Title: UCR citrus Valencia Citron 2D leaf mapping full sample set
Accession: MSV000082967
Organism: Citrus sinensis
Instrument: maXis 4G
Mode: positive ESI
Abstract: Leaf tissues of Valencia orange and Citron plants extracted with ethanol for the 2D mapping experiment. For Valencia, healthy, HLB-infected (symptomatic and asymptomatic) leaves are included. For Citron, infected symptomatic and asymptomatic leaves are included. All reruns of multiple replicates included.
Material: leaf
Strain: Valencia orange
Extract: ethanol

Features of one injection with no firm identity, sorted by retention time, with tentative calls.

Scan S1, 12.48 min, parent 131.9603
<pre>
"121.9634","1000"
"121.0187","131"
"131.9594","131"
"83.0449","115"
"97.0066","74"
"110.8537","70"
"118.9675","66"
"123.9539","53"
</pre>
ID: Likely inorganic or metal-containing ion.

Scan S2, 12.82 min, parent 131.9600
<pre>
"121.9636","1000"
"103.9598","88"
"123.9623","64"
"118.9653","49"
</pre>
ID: Likely inorganic or metal-containing ion. A better scan would help confirm this.

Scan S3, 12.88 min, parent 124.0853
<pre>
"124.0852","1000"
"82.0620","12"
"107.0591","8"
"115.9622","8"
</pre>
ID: Composition C4H11N3Na+; not identified further. A better scan would help confirm this.

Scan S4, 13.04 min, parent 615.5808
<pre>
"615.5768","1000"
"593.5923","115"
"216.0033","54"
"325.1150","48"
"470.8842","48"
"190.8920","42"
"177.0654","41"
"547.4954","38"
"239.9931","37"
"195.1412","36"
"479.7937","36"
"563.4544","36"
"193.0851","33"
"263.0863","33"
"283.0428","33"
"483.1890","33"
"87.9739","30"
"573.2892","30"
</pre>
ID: Ion formula probably C38H76N2NaO2+. Another ion of the same compound would help confirm this.

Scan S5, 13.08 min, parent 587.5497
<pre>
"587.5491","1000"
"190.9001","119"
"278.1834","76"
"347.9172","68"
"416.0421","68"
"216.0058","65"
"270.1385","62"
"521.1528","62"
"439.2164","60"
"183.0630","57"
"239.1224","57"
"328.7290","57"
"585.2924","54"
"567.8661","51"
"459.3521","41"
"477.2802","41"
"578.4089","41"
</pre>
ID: Composition C36H72N2NaO2+; not identified further. Another ion of the same compound would help confirm this.

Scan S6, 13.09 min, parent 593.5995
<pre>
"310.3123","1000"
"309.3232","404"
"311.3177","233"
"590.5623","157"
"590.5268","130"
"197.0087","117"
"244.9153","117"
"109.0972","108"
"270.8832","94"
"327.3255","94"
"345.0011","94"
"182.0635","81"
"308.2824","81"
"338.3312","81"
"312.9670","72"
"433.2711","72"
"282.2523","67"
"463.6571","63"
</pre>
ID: Ion formula probably C38H77N2O2+.

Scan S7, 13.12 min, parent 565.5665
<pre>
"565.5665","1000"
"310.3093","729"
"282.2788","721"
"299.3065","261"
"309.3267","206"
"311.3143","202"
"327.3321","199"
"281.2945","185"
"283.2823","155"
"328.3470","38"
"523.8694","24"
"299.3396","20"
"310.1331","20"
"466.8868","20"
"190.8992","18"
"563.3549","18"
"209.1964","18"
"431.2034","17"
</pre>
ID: [M+H]+ of C36H72N2O2; probably N-[2-(hexadecanoylamino)ethyl]octadecanamide, CCCCCCCCCCCCCCCCCC(=O)NCCNC(=O)CCCCCCCCCCCCCCC or a near isomer. Class: Fatty Acyls.
Assigned peaks: 281.2945 C18H37N2+; 282.2788 C18H36NO+; 299.3065 C18H39N2O+; 309.3267 C20H41N2+; 310.3093 C20H40NO+; 565.5665 C36H73N2O2+ precursor
Ranked candidates for C36H72N2O2 [M+H]+: 0.73 N-[2-(hexadecanoylamino)ethyl]octadecanamide, CCCCCCCCCCCCCCCCCC(=O)NCCNC(=O)CCCCCCCCCCCCCCC; 0.27 none of these

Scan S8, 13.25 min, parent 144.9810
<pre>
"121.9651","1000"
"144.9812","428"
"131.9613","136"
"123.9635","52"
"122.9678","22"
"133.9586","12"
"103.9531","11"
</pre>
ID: Likely inorganic or metal-containing ion.
